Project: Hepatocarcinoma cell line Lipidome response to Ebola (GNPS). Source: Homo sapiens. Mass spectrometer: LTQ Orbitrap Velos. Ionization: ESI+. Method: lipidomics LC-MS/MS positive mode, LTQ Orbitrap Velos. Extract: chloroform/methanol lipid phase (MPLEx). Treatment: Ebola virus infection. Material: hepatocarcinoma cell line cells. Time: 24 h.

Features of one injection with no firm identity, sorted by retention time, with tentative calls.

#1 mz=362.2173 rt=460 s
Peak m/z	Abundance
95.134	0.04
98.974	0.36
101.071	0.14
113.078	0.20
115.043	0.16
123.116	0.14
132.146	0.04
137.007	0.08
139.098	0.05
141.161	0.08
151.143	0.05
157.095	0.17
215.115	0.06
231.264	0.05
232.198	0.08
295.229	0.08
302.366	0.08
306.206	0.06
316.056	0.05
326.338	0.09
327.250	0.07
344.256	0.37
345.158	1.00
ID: Composition C17H32NO7+; not identified further. This scan alone may not settle the call. Some main peaks are unassigned, so the spectrum may be mixed.

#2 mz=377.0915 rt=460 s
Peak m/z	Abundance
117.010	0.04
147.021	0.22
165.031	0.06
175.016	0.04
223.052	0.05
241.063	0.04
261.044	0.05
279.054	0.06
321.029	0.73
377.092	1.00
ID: Likely metal adduct ion.

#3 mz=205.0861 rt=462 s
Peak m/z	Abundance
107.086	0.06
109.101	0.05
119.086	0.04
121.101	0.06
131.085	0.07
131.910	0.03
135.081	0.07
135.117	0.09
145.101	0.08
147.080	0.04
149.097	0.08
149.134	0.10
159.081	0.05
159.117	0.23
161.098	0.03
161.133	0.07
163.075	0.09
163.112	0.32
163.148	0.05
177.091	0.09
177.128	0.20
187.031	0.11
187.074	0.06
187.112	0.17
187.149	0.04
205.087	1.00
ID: Tentative composition C12H13O3+. This scan alone may not settle the call.

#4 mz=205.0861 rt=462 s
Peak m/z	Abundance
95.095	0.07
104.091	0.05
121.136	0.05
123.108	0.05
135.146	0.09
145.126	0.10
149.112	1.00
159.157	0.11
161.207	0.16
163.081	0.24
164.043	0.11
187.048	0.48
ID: Composition C12H13O3+; not identified further. Possibly formed in the source. Some main peaks are unassigned, so the spectrum may be mixed.

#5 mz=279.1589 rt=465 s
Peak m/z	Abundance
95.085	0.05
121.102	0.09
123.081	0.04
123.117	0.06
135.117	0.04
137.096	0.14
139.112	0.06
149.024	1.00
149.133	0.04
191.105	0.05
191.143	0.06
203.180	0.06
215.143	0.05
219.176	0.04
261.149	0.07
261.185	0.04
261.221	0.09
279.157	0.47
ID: Likely formula C16H22O4 ([M+H]+, ion C16H23O4+).
Chance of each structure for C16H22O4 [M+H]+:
Dibutyl phthalate, CCCCOC(=O)c1ccccc1C(=O)OCCCC (20%)
Octyl hydrogen phthalate, CCCCCCCCOC(=O)c1ccccc1C(=O)O (5%)
none of these (75%)
Peak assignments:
279.157 C16H23O4+ (precursor)
261.149 C16H21O3+ (H2O lost)
215.143 C15H19O+ (CH2O2 + H2O lost)
191.143 C13H19O+ (C3H4O3 lost)
149.133 C11H17+
149.024 C8H5O3+
139.112 C9H15O+
137.096 C9H13O+
135.117 C10H15+
123.117 C9H15+
123.081 C8H11O+
121.102 C9H13+
95.085 C7H11+

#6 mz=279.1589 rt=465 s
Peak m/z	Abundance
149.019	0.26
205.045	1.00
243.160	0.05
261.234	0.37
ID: Composition C16H23O4+; not identified further. This scan alone may not settle the call. Some main peaks are unassigned, so the spectrum may be mixed.

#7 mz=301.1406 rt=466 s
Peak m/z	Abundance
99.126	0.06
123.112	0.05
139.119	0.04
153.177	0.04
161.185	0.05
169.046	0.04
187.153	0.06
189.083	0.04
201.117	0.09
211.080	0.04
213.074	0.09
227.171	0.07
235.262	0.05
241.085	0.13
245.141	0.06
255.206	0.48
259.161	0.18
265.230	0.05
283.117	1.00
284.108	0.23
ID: Composition C16H22NaO4+; not identified further. Another ion of the same compound would help confirm this. Some main peaks are unassigned, so the spectrum may be mixed.

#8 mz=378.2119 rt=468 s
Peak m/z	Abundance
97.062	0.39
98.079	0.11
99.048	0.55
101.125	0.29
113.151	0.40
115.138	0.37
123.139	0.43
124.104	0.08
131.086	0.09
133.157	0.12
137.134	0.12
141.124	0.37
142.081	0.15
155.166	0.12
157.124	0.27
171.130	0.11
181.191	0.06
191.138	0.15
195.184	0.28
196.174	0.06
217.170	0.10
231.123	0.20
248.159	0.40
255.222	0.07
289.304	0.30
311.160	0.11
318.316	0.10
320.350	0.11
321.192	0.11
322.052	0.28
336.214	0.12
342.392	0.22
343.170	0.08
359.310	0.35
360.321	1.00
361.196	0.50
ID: Fragments with one fitting formula: 131.086 C10H11+.

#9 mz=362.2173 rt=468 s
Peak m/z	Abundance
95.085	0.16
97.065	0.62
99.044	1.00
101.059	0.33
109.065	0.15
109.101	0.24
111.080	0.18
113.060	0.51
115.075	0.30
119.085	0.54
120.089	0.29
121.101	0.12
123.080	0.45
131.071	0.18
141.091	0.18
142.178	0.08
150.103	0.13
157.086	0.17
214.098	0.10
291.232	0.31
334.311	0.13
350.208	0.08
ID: Tentative composition C17H32NO7+.
Peak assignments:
157.086 C8H13O3+
141.091 C8H13O2+
131.071 C6H11O3+
123.080 C8H11O+
121.101 C9H13+
119.085 C9H11+
115.075 C6H11O2+
113.060 C6H9O2+
111.080 C7H11O+
109.101 C8H13+
109.065 C7H9O+
101.059 C5H9O2+
99.044 C5H7O2+
97.065 C6H9O+
95.085 C7H11+

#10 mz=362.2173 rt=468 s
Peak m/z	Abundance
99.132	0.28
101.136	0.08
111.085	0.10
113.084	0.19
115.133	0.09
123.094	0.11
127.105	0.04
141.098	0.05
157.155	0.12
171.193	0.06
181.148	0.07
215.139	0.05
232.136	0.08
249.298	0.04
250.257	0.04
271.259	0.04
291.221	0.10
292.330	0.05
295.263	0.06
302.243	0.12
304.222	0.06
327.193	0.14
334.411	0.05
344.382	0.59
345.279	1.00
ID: Composition C17H32NO7+; not identified further. This scan alone may not settle the call. Some main peaks are unassigned, so the spectrum may be mixed.

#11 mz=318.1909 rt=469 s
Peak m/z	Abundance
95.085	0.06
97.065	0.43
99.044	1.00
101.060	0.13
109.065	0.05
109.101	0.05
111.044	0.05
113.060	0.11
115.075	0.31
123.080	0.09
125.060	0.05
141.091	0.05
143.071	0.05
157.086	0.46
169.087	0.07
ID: Likely formula C15H24O6 ([M+NH4]+, ion C15H28NO6+).
Chance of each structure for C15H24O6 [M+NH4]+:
CC=COC1C(C2COC(C)(C)O2)OC2OC(C)(C)OC21 (11%)
none of these (89%)
Peak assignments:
169.087 C9H13O3+
157.086 C8H13O3+
143.071 C7H11O3+
141.091 C8H13O2+
125.060 C7H9O2+
123.080 C8H11O+
115.075 C6H11O2+
113.060 C6H9O2+
111.044 C6H7O2+
109.101 C8H13+
109.065 C7H9O+
101.060 C5H9O2+
99.044 C5H7O2+
97.065 C6H9O+
95.085 C7H11+

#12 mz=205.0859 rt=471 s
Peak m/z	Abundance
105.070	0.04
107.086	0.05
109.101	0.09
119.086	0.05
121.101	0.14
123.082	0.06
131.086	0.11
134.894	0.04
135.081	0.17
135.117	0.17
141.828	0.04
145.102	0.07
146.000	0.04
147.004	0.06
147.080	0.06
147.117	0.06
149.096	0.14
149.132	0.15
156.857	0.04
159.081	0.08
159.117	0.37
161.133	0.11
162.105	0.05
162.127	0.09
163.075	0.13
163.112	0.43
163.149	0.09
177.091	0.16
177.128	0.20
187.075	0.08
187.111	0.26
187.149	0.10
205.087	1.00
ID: Tentative composition C12H13O3+. This scan alone may not settle the call.

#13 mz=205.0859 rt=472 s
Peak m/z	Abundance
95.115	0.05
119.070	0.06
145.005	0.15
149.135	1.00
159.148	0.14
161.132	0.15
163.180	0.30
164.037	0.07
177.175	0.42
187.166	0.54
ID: Tentative composition C12H13O3+. This scan alone may not settle the call. Some main peaks are unassigned, so the spectrum may be mixed.

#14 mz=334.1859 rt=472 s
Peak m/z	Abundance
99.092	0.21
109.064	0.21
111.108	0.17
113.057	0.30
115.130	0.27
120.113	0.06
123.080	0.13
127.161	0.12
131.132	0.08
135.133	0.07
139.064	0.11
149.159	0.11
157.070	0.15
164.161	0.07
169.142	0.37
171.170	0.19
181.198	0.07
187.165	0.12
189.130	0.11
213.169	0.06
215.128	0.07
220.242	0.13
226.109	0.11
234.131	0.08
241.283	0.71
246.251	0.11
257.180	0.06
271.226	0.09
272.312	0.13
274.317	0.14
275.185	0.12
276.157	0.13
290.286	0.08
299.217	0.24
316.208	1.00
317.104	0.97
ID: Fragments with one fitting formula: 120.113 C4H14N3O+, 99.092 C5H11N2+.

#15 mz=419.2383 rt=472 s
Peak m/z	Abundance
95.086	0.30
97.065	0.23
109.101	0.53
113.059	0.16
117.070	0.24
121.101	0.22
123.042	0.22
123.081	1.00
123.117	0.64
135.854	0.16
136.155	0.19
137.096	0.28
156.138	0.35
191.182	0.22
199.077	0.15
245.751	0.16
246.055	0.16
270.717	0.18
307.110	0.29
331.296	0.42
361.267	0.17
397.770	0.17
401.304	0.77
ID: Fragments with one fitting formula: 156.138 C9H18NO+, 137.096 C9H13O+, 123.117 C9H15+, 123.081 C8H11O+, 121.101 C9H13+, 117.070 C9H9+, 109.101 C8H13+, 97.065 C6H9O+, 95.086 C7H11+.

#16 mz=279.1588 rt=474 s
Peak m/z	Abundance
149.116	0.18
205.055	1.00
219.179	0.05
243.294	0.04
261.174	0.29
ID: Composition C16H23O4+; not identified further. This scan alone may not settle the call. Some main peaks are unassigned, so the spectrum may be mixed.
